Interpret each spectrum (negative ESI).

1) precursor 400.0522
61.9883:100 75.0088:17[C2H3O3-] 109.0296:5[C6H5O2-] 161.0246:7[C9H5O3-] 227.0720:4 255.1028:9 277.0350:7 281.0822:13 325.0719:7 343.0825:4
Annotation: Ion formula probably C15H14NO12-. Estimated probability 0.57. Energy setting: 27.5.

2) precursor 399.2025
57.0345:17[C3H5O-] 59.0138:16[C2H3O2-] 195.1755:19[C13H23O-] 235.1703:13[C15H23O2-] 237.1859:40[C15H25O2-] 239.1652:15[C14H23O3-] 281.1759:44[C16H25O4-] 325.1656:100 326.1688:13 399.2023:75[precursor]
Annotation: Ion formula probably C20H31O8-. Estimated probability 0.84. Energy setting: 27.5.

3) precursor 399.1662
59.0139:50[C2H3O2-] 87.0089:35[C3H3O3-] 113.0247:8[C5H5O3-] 139.1131:23[C9H15O-] 185.1184:73[C10H17O3-] 223.1703:9[C14H23O2-] 311.1499:37 311.1863:100 312.1897:12 399.1657:76[precursor]
Annotation: C19H27O9-; most likely C19H28O9 as [M-H]-. No structure assigned. Estimated probability 0.92. Energy setting: 27.5.

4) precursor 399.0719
59.0138:24[C2H3O2-] 75.0088:23[C2H3O3-] 131.0504:17[C9H7O-] 147.0454:21[C9H7O2-] 251.0714:68[C16H11O3-] 253.0870:77[C16H13O3-] 279.0662:38[C17H11O4-] 323.0560:100 324.0593:14 341.0666:22
Annotation: Ion formula probably C20H15O9-. Estimated probability 0.65. Energy setting: 27.5.

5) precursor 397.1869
59.0138:32[C2H3O2-] 113.0610:4[C6H9O2-] 139.1133:5[C9H15O-] 185.1183:24[C10H17O3-] 249.1858:4 265.1813:3 293.1758:16[C17H25O4-] 311.1866:100[C17H27O5- (loss of C3H2O3)] 312.1897:13 353.1972:17[C19H29O6- (loss of CO2)]
Annotation: Ion formula probably C20H29O8-. Estimated probability 0.79. Energy setting: 27.5.

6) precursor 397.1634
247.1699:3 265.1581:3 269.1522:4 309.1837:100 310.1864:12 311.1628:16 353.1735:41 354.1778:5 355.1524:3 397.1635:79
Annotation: Losses from the precursor: CO2 to 353.1735, C3H2O3 to 311.1628. No formula scored well. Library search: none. Energy setting: 27.5.

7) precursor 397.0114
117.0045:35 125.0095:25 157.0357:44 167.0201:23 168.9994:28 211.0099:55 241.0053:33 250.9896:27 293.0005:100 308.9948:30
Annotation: No formula scored well. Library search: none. Energy setting: 27.5.

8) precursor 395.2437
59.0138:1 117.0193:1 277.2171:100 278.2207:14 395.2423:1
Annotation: Ion formula probably C22H35O6-. Energy setting: 27.5.

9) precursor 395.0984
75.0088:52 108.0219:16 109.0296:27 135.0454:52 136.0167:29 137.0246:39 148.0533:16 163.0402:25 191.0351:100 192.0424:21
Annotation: Small ions: 137.0246 C7H5O3-, 109.0296 C6H5O2-, 75.0088 C2H3O3-. No formula scored well. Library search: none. Energy setting: 27.5.

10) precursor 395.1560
59.0138:33[C2H3O2-] 71.0138:14[C3H3O2-] 75.0088:100[C2H3O3-] 101.0245:15[C4H5O3-] 101.0609:30[C5H9O2-] 187.0768:20[C12H11O2-] 203.0715:21[C12H11O3-] 231.1028:27[C14H15O3-] 245.0818:21[C14H13O4-] 275.0921:20
Annotation: Ion formula probably C16H27O11-. Estimated probability 0.81. Energy setting: 27.5.

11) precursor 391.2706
59.0138:100[C2H3O2-] 60.0172:1 75.0089:1 91.0404:1 257.2113:3 331.1529:2
Annotation: C20H39O7-; most likely C20H40O7 as [M-H]-. No structure assigned. Estimated probability 0.75. Energy setting: 27.5.

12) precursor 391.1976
59.0138:100[C2H3O2-] 60.0171:1 71.0140:1 75.0088:1
Annotation: C18H31O9-; most likely C18H32O9 as [M-H]-. No structure assigned. Estimated probability 0.86. Energy setting: 27.5.

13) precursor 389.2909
52.0514:6 59.0138:100[C2H3O2-] 170.9192:6 174.9751:8
Annotation: C21H41O6-; most likely C21H42O6 as [M-H]-. No structure assigned. Estimated probability 0.72. Energy setting: 27.5.

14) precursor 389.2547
59.0139:100[C2H3O2-] 61.9882:4 83.0137:4 125.0242:4 195.1751:4 219.1762:3 259.2063:4 301.2173:4 345.2063:7 345.2432:5
Annotation: Ion formula probably C20H37O7-. Estimated probability 0.89. Energy setting: 27.5.

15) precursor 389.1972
83.0139:10[C4H3O2-] 125.0245:11[C6H5O3-] 195.1755:11[C13H23O-] 219.1754:15[C15H23O-] 259.2068:31[C18H27O-] 261.1860:12[C17H25O2-] 301.2171:19 303.1966:12[C19H27O3- (loss of C3H2O3)] 345.2071:35 389.1971:100[precursor]
Annotation: C22H29O6-; most likely C22H30O6 as [M-H]-. No structure assigned. Estimated probability 0.99. Energy setting: 27.5.

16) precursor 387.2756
57.9880:6 59.0137:100[C2H3O2-] 61.9883:15 70.9769:5 111.9126:6 261.8456:6 343.2632:10
Annotation: Ion formula probably C21H39O6-. Estimated probability 0.86. Energy setting: 27.5.

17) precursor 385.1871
57.0345:18[C3H5O-] 59.0138:24[C2H3O2-] 181.1601:13[C12H21O-] 221.1548:10[C14H21O2-] 223.1705:35[C14H23O2-] 225.1496:14[C13H21O3-] 267.1601:48[C15H23O4-] 311.1501:100[C16H23O6- (loss of C3H6O2)] 312.1532:12 385.1871:63[precursor]
Annotation: Ion formula probably C19H29O8-. Estimated probability 0.83. Energy setting: 27.5.

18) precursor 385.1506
59.0139:37[C2H3O2-] 75.0088:23[C2H3O3-] 135.0453:38[C8H7O2-] 135.1182:20[C10H15-] 179.1078:100[C11H15O2-] 223.0974:40[C12H15O4-] 227.0707:17 255.0300:25 284.0325:25 285.0406:17
Annotation: C18H25O9-; most likely C18H26O9 as [M-H]-. No structure assigned. Estimated probability 0.78. Energy setting: 27.5.

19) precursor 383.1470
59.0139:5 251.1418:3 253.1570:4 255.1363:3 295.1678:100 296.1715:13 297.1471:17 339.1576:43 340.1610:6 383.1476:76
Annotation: Losses from the precursor: CO2 to 339.1576, C3H2O3 to 297.1471. Small ions: 59.0139 C2H3O2-. No formula scored well. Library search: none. Energy setting: 27.5.

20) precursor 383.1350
57.0345:32[C3H5O-] 75.0088:17[C2H3O3-] 93.0346:78[C6H5O-] 121.0296:29[C7H5O2-] 145.0296:66[C9H5O2-] 179.0714:100[C10H11O3-] 187.0402:19[C11H7O3-] 253.0871:9[C16H13O3-] 307.0612:49 325.0718:54
Annotation: C18H23O9-; most likely C18H24O9 as [M-H]-. No structure assigned. Estimated probability 0.79. Energy setting: 27.5.

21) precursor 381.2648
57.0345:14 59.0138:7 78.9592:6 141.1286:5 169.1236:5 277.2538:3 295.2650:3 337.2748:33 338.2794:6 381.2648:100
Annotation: C22H37O5-; most likely C22H38O5 as [M-H]-. No structure assigned. Energy setting: 27.5.

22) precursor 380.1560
59.0138:18[C2H3O2-] 71.0139:36[C3H3O2-] 71.0502:5[C4H7O-] 88.0404:5[C3H6NO2-] 89.0245:9[C3H5O3-] 99.9261:5 101.0244:8[C4H5O3-] 146.0824:60[C6H12NO3-] 308.1357:7[C12H22NO8- (loss of C3H4O2)] 380.1561:100[precursor]
Annotation: [M-H]- of C15H27NO10; probably CC(C)(COC1OC(CO)C(O)C(O)C1O)C(O)C(=O)NCCC(=O)O or a near isomer. Likely class: Fatty Acyls. Estimated probability 0.70. Energy setting: 27.5.
Possible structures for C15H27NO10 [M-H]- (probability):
- CC(C)(COC1OC(CO)C(O)C(O)C1O)C(O)C(=O)NCCC(=O)O 0.70
- something else 0.30

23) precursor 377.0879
108.0218:9 121.0295:6[C7H5O2-] 134.0377:4 135.0454:100[C8H7O2-] 136.0485:5 147.0455:12[C9H7O2-] 148.0528:5 163.0401:14[C9H7O3-] 191.0351:49[C10H7O4-] 192.0429:46[C10H8O4-•]
Annotation: Ion formula probably C18H17O9-. Estimated probability 0.51. Energy setting: 27.5.

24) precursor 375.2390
59.0138:100[C2H3O2-] 83.0137:8[C4H3O2-] 123.0453:8[C7H7O2-] 125.0246:37[C6H5O3-] 205.1604:6[C14H21O-] 245.1912:7[C17H25O-] 247.1709:6[C16H23O2-] 287.2019:5 289.1812:7[C18H25O3- (loss of CH10O4)] 331.1906:14
Annotation: Ion formula probably C19H35O7-. Estimated probability 0.83. Energy setting: 27.5.

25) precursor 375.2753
59.0138:100[C2H3O2-] 125.0244:12[C6H5O3-] 245.1866:4 287.2024:9[C19H27O2- (loss of CH12O4)] 331.1931:10
Annotation: Ion formula C20H39O6-; adduct and structure open. Estimated probability 0.98. Energy setting: 27.5.
Possible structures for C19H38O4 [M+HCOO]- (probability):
- 2,4-dihydroxyheptadecyl acetate, CCCCCCCCCCCCCC(O)CC(O)COC(C)=O 0.28
- something else 0.72

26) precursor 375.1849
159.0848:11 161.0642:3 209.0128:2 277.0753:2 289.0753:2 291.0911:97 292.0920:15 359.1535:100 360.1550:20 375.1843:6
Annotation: Tentative formulas, best first: C18H31O6S- (score 0.30, explains 64%); C21H28ClN2O2- (score 0.14, explains 57%). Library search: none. Energy setting: 27.5.

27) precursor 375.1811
125.0246:7[C6H5O3-] 181.1600:7[C12H21O-] 205.1595:9[C14H21O-] 221.1912:9 245.1911:25[C17H25O-] 247.1699:10 287.2020:18[C19H27O2- (loss of C2O4)] 289.1809:13[C18H25O3- (loss of C3H2O3)] 331.1916:37[C20H27O4- (loss of CO2)] 375.1812:100[precursor]
Annotation: C21H27O6-; most likely C21H28O6 as [M-H]-. No structure assigned. Estimated probability 0.80. Energy setting: 27.5.

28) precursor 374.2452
59.0139:2[C2H3O2-] 101.0611:1[C5H9O2-] 232.1091:9[C12H14N3O2-] 245.1912:1[C17H25O-] 289.1800:2[C16H23N3O2-•] 290.1875:3[C16H24N3O2- (loss of C5H8O)] 316.1659:2 331.1917:2[C18H25N3O3-•] 358.2141:1[C20H28N3O3- (loss of CH4)] 374.2449:100[precursor]
Annotation: C21H32N3O3-; most likely C21H33N3O3 as [M-H]-. No structure assigned. Estimated probability 0.79. Energy setting: 27.5.
Possible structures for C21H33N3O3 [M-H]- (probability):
- CC(C)(C)C(=O)Nc1cc(NC(=O)C(C)(C)C)cc(NC(=O)C(C)(C)C)c1 0.47
- CC(C)(C)C(=O)Nc1ccc(NC(=O)C(C)(C)C)c(NC(=O)C(C)(C)C)c1 0.04
- N-[3,5-bis(2-methylbutanoylamino)phenyl]-2-methylbutanamide, CCC(C)C(=O)Nc1cc(NC(=O)C(C)CC)cc(NC(=O)C(C)CC)c1 0.04
- something else 0.45

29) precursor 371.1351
59.0138:62[C2H3O2-] 71.0139:33[C3H3O2-] 75.0088:34[C2H3O3-] 89.0245:45[C3H5O3-] 101.0245:23[C4H5O3-] 109.0296:100[C6H5O2-] 119.0351:21[C4H7O4-] 159.0453:24[C10H7O2-] 295.0612:83 371.1346:66[precursor]
Annotation: C17H23O9-; most likely C17H24O9 as [M-H]-. No structure assigned. Estimated probability 0.80. Energy setting: 27.5.

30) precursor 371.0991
75.0088:33[C2H3O3-] 109.0296:100[C6H5O2-] 159.0452:25[C10H7O2-] 165.0559:23[C9H9O3-] 185.0245:17 191.0353:15[C10H7O4-] 209.0457:30[C10H9O5-] 295.0613:74 296.0649:9 371.1013:16[precursor]
Annotation: C16H19O10-; most likely C16H20O10 as [M-H]-. No structure assigned. Estimated probability 0.83. Energy setting: 27.5.

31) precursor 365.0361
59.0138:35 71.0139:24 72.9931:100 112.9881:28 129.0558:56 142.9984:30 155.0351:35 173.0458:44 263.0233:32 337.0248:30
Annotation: Tentative formulas, best first: C12H13O13- (score 0.82, explains 73%). The first would be C12H14O13 as [M-H]-. If C12H13O13-: peaks explained: 173.0458 C7H9O5-, 155.0351 C7H7O4-, 142.9984 C5H3O5-, 129.0558 C6H9O3-, 112.9881 C4HO4-, 72.9931 C2HO3-, 71.0139 C3H3O2-, 59.0138 C2H3O2-. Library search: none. Energy setting: 27.5.

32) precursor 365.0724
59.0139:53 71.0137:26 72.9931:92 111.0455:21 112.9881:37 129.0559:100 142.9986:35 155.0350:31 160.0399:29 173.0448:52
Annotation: Small ions: 142.9986 C5H3O5-, 129.0559 C6H9O3-, 111.0455 C6H7O2-, 72.9931 C2HO3-, 71.0137 C3H3O2-, 59.0139 C2H3O2-. No formula scored well. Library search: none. Energy setting: 27.5.

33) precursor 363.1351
119.0504:27[C8H7O- (*C=Cc1ccc(O)cc1)] 130.0427:7 131.0504:8[C9H7O-] 147.0454:18[C9H7O2- (*C(=O)C=Cc1ccc(O)cc1)] 157.0535:19[C10H7NO-•] 158.0613:63[C10H8NO-] 174.0561:16[C10H8NO2-] 202.0512:100[C11H8NO3-] 234.0773:75[C12H12NO4- (*C(NC(=O)C=Cc1ccc(O)cc1)C(=O)OC)] 363.1352:35[precursor]
Annotation: Likely COC(=O)C(Cc1c[nH]c2ccccc12)NC(=O)C=Cc1ccc(O)cc1 (C21H20N2O4, [M-H]-). Likely class: Carboxylic acids and derivatives. Estimated probability 0.79. Energy setting: 27.5.
Possible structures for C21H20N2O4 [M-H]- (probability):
- COC(=O)C(Cc1c[nH]c2ccccc12)NC(=O)C=Cc1ccc(O)cc1 0.79
- something else 0.21

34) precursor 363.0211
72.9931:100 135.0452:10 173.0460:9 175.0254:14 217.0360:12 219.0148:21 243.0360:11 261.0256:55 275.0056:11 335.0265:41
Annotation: Losses from the precursor: CO to 335.0265. Tentative formulas, best first: C12H11O13- (score 0.88, explains 86%). The first would be C12H12O13 as [M-H]-. If C12H11O13-: fragments: 335.0265 C11H11O12-, 275.0056 C9H7O10-, 261.0256 C9H9O9-, 219.0148 C7H7O8-, 217.0360 C8H9O7-, 175.0254 C6H7O6-, 135.0452 C8H7O2-, 72.9931 C2HO3-. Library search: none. Energy setting: 27.5.

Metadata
Source given for the study: Nephrolepis auriculata
Mass spectrometer: Q Exactive
Project: Reference metabolome of Nephrolepis auriculata, several tissues, redundant spectra removed
